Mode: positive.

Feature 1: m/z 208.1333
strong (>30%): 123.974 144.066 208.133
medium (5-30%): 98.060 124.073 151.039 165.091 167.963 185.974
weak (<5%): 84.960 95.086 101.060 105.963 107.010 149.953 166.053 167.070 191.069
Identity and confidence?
Tentative composition C12H18NO2+. Much of the strong signal is not assigned to this ion. tR 0.4 min.

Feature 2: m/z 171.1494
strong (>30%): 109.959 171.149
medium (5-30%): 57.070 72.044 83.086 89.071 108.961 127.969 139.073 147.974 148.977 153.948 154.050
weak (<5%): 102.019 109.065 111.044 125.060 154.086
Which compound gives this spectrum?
Tentative composition C9H19N2O+. A better scan would help confirm this. Much of the strong signal is not assigned to this ion. tR 0.4 min.

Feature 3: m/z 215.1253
strong (>30%): 139.073 151.073 215.125 [precursor]
medium (5-30%): 116.071 153.088 172.097 183.099 [C6H11N6O+]
weak (<5%): 57.070 72.081 86.096 97.051 116.107 127.087 140.076 152.078 171.099 173.101 197.093
Annotation?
[M+H]+ of C7H14N6O2; best candidate, uncertain: 2-N,4-N-bis(methoxymethyl)-1,3,5-triazine-2,4,6-triamine, COCNc1nc(N)nc(NCOC)n1. Class: Triazines. Estimated probability 0.67. tR 0.4 min.
Structure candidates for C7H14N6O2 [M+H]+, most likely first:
  2-N,4-N-bis(methoxymethyl)-1,3,5-triazine-2,4,6-triamine, COCNc1nc(N)nc(NCOC)n1: 67%
  2-N,2-N-bis(methoxymethyl)-1,3,5-triazine-2,4,6-triamine, COCN(COC)c1nc(N)nc(N)n1: 10%
  not listed: 23%

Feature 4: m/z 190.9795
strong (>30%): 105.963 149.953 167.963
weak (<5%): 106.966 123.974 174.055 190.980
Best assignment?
Likely inorganic or metal-containing ion. Estimated probability 0.80. tR 0.5 min.

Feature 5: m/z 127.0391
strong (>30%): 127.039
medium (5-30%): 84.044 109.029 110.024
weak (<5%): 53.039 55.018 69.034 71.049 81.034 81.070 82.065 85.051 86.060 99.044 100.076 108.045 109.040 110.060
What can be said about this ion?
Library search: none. No confident formula. Neutral losses: H2O to 109.029, CO to 99.044, CH2O2 to 81.034, C2H2O3 to 53.039. By mass alone: 109.029 C6H5O2+, 99.044 C5H7O2+, 81.034 C5H5O+, 71.049 C4H7O+, 69.034 C4H5O+, 55.018 C3H3O+, 53.039 C4H5+. tR 0.5 min.

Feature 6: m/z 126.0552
strong (>30%): 126.055 [precursor]
medium (5-30%): 84.960 109.029 [C6H5O2+]
weak (<5%): 55.018 [C3H3O+] 70.065 [C4H8N+] 71.049 [C4H7O+] 80.050 [C5H6N+] 81.034 [C5H5O+] 81.070 84.044 [C4H6NO+] 85.051 98.060 [C5H8NO+] 99.044 [C5H7O2+] 102.970 108.044 [C6H6NO+] 109.040 110.024 [C5H4NO2+] 111.032 [C5H5NO2+•]
What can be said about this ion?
Ion formula C6H8NO2+; adduct and structure open. Estimated probability 1.00. tR 0.5 min.

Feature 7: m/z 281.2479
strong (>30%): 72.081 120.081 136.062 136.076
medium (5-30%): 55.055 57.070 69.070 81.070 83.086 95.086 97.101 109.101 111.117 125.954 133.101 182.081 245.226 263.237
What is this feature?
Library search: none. No confident formula. Neutral losses: H2O to 263.237, 2 H2O to 245.226. By mass alone: 111.117 C8H15+, 109.101 C8H13+, 97.101 C7H13+, 95.086 C7H11+, 83.086 C6H11+, 81.070 C6H9+, 72.081 C4H10N+, 69.070 C5H9+, 57.070 C4H9+, 55.055 C4H7+. tR 0.5 min.

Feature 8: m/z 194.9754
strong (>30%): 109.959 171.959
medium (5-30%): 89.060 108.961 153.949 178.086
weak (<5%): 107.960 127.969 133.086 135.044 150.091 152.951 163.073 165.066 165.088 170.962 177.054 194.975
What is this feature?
Likely inorganic or metal-containing ion. Estimated probability 0.80. tR 0.5 min.

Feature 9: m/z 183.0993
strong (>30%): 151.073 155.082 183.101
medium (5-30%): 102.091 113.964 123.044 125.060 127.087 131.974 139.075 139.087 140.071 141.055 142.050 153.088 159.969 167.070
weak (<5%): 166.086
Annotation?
Tentative composition C6H11N6O+. Possibly formed in the source. Estimated probability 0.85. tR 0.5 min.

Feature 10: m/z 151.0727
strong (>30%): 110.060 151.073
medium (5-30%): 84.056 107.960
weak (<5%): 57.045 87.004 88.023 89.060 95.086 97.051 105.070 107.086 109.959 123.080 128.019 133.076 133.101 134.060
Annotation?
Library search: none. No confident formula. By mass alone: 110.060 C6H8NO+, 89.060 C4H9O2+, 84.056 C3H6N3+, 57.045 C2H5N2+. tR 0.5 min.

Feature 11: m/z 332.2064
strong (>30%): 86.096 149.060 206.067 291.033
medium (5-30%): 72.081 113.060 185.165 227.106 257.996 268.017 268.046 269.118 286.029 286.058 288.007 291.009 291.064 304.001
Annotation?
Tentative composition C16H30NO6+. A better scan would help confirm this. tR 0.6 min.

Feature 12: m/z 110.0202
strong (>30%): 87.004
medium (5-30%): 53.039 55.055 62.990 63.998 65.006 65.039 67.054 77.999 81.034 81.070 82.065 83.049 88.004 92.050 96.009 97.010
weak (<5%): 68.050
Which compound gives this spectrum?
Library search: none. No confident formula. By mass alone: 65.039 C5H5+. tR 0.6 min.

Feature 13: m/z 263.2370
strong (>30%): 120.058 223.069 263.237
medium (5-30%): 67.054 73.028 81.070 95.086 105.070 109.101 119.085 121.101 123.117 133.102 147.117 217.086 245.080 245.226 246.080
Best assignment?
Ion formula C18H31O+; adduct and structure open. tR 0.6 min.

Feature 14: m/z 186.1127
strong (>30%): 57.070 [C4H9+] 81.070 [C6H9+] 85.028 [C4H5O2+] 102.055 [C4H8NO2+] 102.091 [C5H12NO+] 121.101
medium (5-30%): 67.054 [C5H7+] 70.065 [C4H8N+] 85.065 [C5H9O+] 93.070 [C7H9+] 97.065 [C6H9O+] 123.117 125.060 [C7H9O2+] 140.071 [C7H10NO2+] 149.096 167.107 168.065 169.098
What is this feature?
C9H16NO3+; most likely C9H15NO3 as [M+H]+. No structure assigned. Estimated probability 0.82. tR 0.6 min.
Structure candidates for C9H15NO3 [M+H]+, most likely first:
  CC(=O)CC(=O)NC(=O)CC(C)C (in silico): 7%
  2-methyl-N-(3-oxobutanoyl)butanamide, CCC(C)C(=O)NC(=O)CC(C)=O: 6%
  N-(3-oxobutanoyl)pentanamide, CCCCC(=O)NC(=O)CC(C)=O: 4%
  not listed: 83%

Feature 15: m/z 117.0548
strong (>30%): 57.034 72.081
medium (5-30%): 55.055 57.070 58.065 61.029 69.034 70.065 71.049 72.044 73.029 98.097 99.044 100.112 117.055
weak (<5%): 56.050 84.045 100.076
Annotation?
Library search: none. No confident formula. Neutral losses: C2H4O2 to 57.034. By mass alone: 99.044 C5H7O2+, 73.029 C3H5O2+, 72.044 C3H6NO+, 71.049 C4H7O+, 69.034 C4H5O+, 61.029 C2H5O2+, 57.070 C4H9+, 57.034 C3H5O+, 55.055 C4H7+. tR 0.6 min.

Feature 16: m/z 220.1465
strong (>30%): 120.058 [C5H11ClN+] 220.147 [precursor]
medium (5-30%): 80.026 [C2H7ClN+] 85.065 [C5H9O+] 90.055 123.117 [C9H15+] 136.062 156.011 159.092 160.076 174.022 175.075 202.018 202.087 202.108
weak (<5%): 57.070 [C4H9+] 121.065 203.071
What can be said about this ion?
C11H23ClNO+; most likely C11H22ClNO as [M+H]+. No structure assigned. Estimated probability 0.80. tR 0.6 min.
Structure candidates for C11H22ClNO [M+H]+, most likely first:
  CC1(C)CC(O)CC(C)(C)N1CCCl (in silico): 21%
  not listed: 79%

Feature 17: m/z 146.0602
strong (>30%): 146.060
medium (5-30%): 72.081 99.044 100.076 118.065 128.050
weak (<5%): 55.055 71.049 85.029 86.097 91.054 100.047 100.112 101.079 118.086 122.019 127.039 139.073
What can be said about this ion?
Ion formula C9H8NO+; adduct and structure open. A better scan would help confirm this. tR 0.7 min.

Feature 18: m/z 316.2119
strong (>30%): 216.123 [C10H18NO4+] 316.212 [precursor]
medium (5-30%): 102.091 [C5H12NO+] 123.117 [C9H15+] 159.065 [C7H11O4+] 176.092 [C7H14NO4+]
weak (<5%): 57.070 81.070 84.081 85.065 [C5H9O+] 99.044 115.039 [C5H7O3+] 144.065 149.060 [C9H9O2+] 150.063 184.170 217.127 260.150
Which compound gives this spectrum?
[M+H]+ of C16H29NO5; best candidate, uncertain: COC(=O)CCC(=O)OCCN1C(C)(C)CC(O)CC1(C)C. Estimated probability 0.65. tR 0.7 min.
Structure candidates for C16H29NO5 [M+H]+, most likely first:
  COC(=O)CCC(=O)OCCN1C(C)(C)CC(O)CC1(C)C: 65%
  C=C(CC(=O)OC)OOCCN1C(C)(C)CC(O)CC1(C)C: 6%
  COC(=O)CCC(=O)OCCN1C(C)(C)CCC(O)C1(C)C: 3%
  not listed: 26%

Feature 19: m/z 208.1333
strong (>30%): 146.060 [C9H8NO+] 208.133 [precursor]
medium (5-30%): 84.960 124.073 143.997 151.039 165.091 [C10H13O2+]
weak (<5%): 95.086 [C7H11+] 102.970 107.011 123.974 138.092 [C8H12NO+] 147.064 167.070 180.065 180.138 [C11H18NO+] 190.051 191.069
Identity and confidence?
Ion formula C12H18NO2+; adduct and structure open. A better scan would help confirm this. Estimated probability 0.97. tR 0.7 min.

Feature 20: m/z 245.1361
strong (>30%): 151.073 165.089 [C6H9N6+] 195.099 [C7H11N6O+]
medium (5-30%): 139.073 153.088 163.073 [C6H7N6+] 181.083 [C6H9N6O+] 183.099 [C6H11N6O+] 213.110 [C7H13N6O2+] 227.125 [C8H15N6O2+] 245.133 [precursor]
weak (<5%): 70.065 120.081 144.081 152.076 166.093 188.071 196.103
Annotation?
C8H17N6O3+; most likely C8H16N6O3 as [M+H]+. No structure assigned. Estimated probability 0.70. tR 0.7 min.
Structure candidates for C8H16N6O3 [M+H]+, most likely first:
  COCNc1nc(NCO)nc(NCOC)n1: 30%
  COCN(COC)c1nc(N)nc(NCO)n1: 18%
  not listed: 52%

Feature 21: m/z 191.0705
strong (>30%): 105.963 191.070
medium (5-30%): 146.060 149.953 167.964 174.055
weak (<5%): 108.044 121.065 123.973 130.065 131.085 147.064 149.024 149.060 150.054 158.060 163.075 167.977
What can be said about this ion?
Tentative composition C11H11O3+. A better scan would help confirm this. tR 0.7 min.

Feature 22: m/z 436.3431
strong (>30%): 149.023 [C8H5O3+]
medium (5-30%): 57.070 [C4H9+] 71.086 [C5H11+] 167.034 [C8H7O4+] 257.045
weak (<5%): 101.096 113.133 150.027 155.070 205.005 205.080 272.080 275.055 321.090 358.145
What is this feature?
C26H46NO4+; most likely C26H42O4 as [M+NH4]+. No structure assigned. Class: Benzene and substituted derivatives. Estimated probability 0.91. tR 0.7 min.
Structure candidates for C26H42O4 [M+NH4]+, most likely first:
  Dinonyl phthalate, CCCCCCCCCOC(=O)c1ccccc1C(=O)OCCCCCCCCC: 11%
  Octyl decyl phthalate, CCCCCCCCCCOC(=O)c1ccccc1C(=O)OCCCCCCCC: 5%
  1-O-heptyl 2-O-undecyl benzene-1,2-dicarboxylate, CCCCCCCCCCCOC(=O)c1ccccc1C(=O)OCCCCCCC: 4%
  bis(2-ethylheptyl) benzene-1,2-dicarboxylate, CCCCCC(CC)COC(=O)c1ccccc1C(=O)OCC(CC)CCCCC: 3%
  not listed: 77%

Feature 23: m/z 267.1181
strong (>30%): 205.081 [C6H10N6NaO+]
medium (5-30%): 74.060 [C3H8NO+] 136.062 [C5H6N5+] 175.070 202.039 220.049 237.107 [C7H14N6NaO2+] 267.116 [precursor]
weak (<5%): 81.070 95.086 120.081 122.054 127.039 166.086 173.055 203.023 206.084 221.033
What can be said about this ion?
C8H16N6NaO3+; most likely C8H16N6O3 as [M+Na]+. No structure assigned. Estimated probability 0.78. tR 0.7 min.
Structure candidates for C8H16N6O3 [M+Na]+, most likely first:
  COCN(COC)c1nc(N)nc(NCO)n1: 47%
  COCNc1nc(NCO)nc(NCOC)n1: 10%
  COCNc1nc(N)nc(N(CO)COC)n1: 5%
  not listed: 38%

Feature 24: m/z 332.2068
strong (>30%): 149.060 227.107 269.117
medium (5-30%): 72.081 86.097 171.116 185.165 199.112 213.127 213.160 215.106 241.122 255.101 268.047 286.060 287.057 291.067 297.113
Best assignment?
Tentative composition C16H30NO6+. A better scan would help confirm this. tR 0.7 min.

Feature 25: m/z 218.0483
strong (>30%): 87.026 [C4H7S+] 104.053 [C4H10NS+] 132.048 [C5H10NOS+] 156.066 [C7H10NO3+] 160.076 190.053 [C7H12NO3S+] 200.038 [C8H10NO3S+] 218.048 [precursor]
medium (5-30%): 70.065 [C4H8N+] 72.081 [C4H10N+] 104.034 [C3H6NO3+] 118.086 [C5H12NO2+] 137.060 [C8H9O2+] 158.060 159.092 176.972 177.103 200.073
Annotation?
Tentative composition C8H12NO4S+. Estimated probability 0.78. tR 0.8 min.

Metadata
Organism: Alternaria
Mass spectrometer: Q Exactive
Study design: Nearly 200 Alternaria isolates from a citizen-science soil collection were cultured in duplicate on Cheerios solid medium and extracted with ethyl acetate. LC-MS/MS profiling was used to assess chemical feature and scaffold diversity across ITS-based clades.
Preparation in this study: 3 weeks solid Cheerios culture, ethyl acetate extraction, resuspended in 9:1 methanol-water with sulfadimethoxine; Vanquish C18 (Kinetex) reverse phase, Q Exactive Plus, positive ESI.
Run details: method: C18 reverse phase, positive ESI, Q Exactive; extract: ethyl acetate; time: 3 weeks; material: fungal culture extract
Project: Chemical and Genetic Fungal Diversity
MassIVE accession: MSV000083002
